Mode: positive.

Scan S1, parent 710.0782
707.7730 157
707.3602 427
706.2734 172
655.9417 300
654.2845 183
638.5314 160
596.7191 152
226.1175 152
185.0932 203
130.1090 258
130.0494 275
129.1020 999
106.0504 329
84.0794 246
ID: Low-mass fragments fit 130.0494 C5H8NO3+, 129.1020 C6H13N2O+, 106.0504 C3H8NO3+. No confident formula. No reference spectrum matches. It comes off at 2.4 min.

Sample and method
Organism: Homo sapiens
Acquired on: maXis 4G
Preparation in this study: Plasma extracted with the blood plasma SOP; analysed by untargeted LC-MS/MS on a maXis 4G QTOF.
Material: blood plasma
Clinical group: liver cirrhosis
Title: Nobel twin study blood plasma
